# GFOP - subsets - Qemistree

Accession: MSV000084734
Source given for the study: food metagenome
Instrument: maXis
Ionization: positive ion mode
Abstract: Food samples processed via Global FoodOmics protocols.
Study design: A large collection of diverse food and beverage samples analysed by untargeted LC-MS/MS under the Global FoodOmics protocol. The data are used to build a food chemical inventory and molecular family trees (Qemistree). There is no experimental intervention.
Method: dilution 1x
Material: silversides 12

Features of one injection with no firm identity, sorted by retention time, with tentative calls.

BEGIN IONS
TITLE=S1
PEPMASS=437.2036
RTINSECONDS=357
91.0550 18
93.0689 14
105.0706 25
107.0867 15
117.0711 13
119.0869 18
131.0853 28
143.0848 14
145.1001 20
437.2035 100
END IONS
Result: By mass alone: 143.0848 C11H11+, 131.0853 C10H11+, 105.0706 C8H9+, 91.0550 C7H7+. Possible markers: 91.0550 (benzyl or tropylium).

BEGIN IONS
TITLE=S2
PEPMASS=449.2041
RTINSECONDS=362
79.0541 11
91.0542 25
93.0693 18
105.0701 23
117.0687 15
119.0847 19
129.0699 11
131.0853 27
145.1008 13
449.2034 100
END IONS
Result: Tentative formulas, best first: C20H33O11+, score 0.70; C21H29N4O7+, score 0.23. If right, neutral C20H32O11, [M+H]+. Assuming C20H33O11+: fragments: 145.1008 C11H13+, 131.0853 C10H11+, 129.0699 C10H9+, 119.0847 C9H11+, 117.0687 C9H9+, 105.0701 C8H9+, 93.0693 C7H9+, 91.0542 C7H7+, 79.0541 C6H7+.

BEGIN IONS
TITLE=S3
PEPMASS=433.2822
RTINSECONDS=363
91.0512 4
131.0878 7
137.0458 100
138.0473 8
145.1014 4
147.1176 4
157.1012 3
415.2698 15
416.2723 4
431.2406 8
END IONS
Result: Ion formula probably C23H37N4O4+.
Fragment ions: 137.0458 = C5H5N4O+; 147.1176 = C11H15+; 415.2698 = C23H35N4O3+ (H2O lost)

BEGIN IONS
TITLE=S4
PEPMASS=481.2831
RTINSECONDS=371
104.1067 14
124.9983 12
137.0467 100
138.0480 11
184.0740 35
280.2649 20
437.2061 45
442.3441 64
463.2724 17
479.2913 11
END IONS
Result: Losses from the precursor: H2O to 463.2724. By mass alone: 104.1067 C5H14NO+.

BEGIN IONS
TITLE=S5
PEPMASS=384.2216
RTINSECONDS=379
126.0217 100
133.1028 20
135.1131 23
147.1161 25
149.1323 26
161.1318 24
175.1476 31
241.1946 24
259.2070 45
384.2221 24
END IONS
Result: Tentatively the lipid FA 18:4 amide of taurine (C20H33NO4S, [M+H]+).
Fragment ions: 126.0217 = C2H8NO3S+; 147.1161 = C11H15+; 149.1323 = C11H17+; 161.1318 = C12H17+; 175.1476 = C13H19+; 241.1946 = C18H25+; 384.2221 = C20H34NO4S+ (precursor)

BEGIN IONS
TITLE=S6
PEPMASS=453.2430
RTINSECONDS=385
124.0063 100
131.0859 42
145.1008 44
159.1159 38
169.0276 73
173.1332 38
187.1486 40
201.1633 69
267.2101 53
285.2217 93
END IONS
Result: By mass alone: 173.1332 C13H17+, 145.1008 C11H13+, 131.0859 C10H11+. Tentative formulas, best first: C23H37N2O5S+, score 0.48; C26H34ClN4O+, score 0.09.

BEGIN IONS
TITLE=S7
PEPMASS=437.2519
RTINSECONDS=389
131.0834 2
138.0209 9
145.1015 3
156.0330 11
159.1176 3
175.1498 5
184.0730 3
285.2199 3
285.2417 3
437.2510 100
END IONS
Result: By mass alone: 159.1176 C12H15+, 145.1015 C11H13+.

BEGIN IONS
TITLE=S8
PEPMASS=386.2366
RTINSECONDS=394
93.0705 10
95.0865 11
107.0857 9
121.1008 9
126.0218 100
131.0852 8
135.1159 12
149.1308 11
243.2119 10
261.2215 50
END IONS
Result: Tentatively the lipid FA 18:3 amide of taurine (C20H35NO4S, [M+H]+).
Fragment ions: 93.0705 = C7H9+; 95.0865 = C7H11+; 107.0857 = C8H11+; 121.1008 = C9H13+; 126.0218 = C2H8NO3S+; 131.0852 = C10H11+; 135.1159 = C10H15+; 243.2119 = C18H27+; 261.2215 = C18H29O+

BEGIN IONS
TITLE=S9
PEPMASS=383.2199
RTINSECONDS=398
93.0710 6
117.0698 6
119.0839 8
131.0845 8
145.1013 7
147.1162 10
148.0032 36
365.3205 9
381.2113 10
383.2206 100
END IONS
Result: By mass alone: 147.1162 C11H15+, 145.1013 C11H13+, 117.0698 C9H9+.

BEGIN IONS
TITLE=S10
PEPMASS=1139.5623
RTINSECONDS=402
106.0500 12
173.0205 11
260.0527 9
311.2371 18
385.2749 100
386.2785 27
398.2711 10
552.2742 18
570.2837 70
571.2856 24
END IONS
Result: Probably LPS 22:6, C28H44NO9P, as [2M+H]+. This ion alone may not settle the call.
Fragment ions: 106.0500 = C3H8NO3+; 173.0205 = C3H10O6P+; 260.0527 = C6H15NO8P+

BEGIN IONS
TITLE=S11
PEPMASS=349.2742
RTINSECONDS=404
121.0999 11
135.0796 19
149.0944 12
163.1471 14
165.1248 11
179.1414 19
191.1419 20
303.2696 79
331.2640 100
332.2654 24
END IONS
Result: Ion C22H37O3+, likely [M+H]+ of C22H36O3; structure open.
Fragment ions: 121.0999 = C9H13+; 135.0796 = C9H11O+; 163.1471 = C12H19+; 191.1419 = C13H19O+; 303.2696 = C21H35O+ (CH2O2 lost); 331.2640 = C22H35O2+ (H2O lost)

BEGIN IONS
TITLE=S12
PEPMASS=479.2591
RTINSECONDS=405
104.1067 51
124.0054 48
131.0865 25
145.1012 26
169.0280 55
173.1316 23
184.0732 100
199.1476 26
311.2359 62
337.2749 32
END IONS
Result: By mass alone: 145.1012 C11H13+, 131.0865 C10H11+, 104.1067 C5H14NO+. Possible markers: 104.1067 (choline). Tentative formulas, best first: C25H39N2O5S+, score 0.18.

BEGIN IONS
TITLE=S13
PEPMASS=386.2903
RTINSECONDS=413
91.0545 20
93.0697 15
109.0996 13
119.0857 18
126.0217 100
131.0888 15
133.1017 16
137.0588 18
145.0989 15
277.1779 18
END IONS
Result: Ion formula probably C21H40NO5+. Much of the strong signal is not assigned to this ion.

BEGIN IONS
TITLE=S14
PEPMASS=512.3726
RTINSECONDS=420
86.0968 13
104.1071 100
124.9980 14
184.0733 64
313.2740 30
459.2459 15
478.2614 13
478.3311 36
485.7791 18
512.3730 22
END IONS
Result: Ion C25H55NO7P+, likely [M+H]+ of C25H54NO7P; structure open. Class: Glycerophospholipids. A better scan would help confirm this.
Structure candidates for C25H54NO7P [M+H]+, most likely first: 1-O-(2-methoxyhexadecyl)-glycerol-3-phosphocholine, CCCCCCCCCCCCCCC(COCC(O)COP(=O)([O-])OCC[N+](C)(C)C)OC, p=0.43; not listed, p=0.57
Fragment ions: 86.0968 = C5H12N+; 104.1071 = C5H14NO+; 184.0733 = C5H15NO4P+; 313.2740 = C19H37O3+; 478.3311 = C24H49NO6P+ (CH6O lost); 512.3730 = C25H55NO7P+ (precursor)

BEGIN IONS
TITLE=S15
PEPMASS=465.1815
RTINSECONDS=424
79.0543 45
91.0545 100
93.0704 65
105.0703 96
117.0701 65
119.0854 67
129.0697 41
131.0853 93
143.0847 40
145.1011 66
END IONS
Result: By mass alone: 145.1011 C11H13+, 143.0847 C11H11+, 131.0853 C10H11+, 129.0697 C10H9+, 119.0854 C9H11+, 117.0701 C9H9+, 105.0703 C8H9+, 93.0704 C7H9+, 91.0545 C7H7+, 79.0543 C6H7+. Possible markers: 91.0545 (benzyl or tropylium). Tentative formulas, best first: C29H25N2O4+, score 0.34.
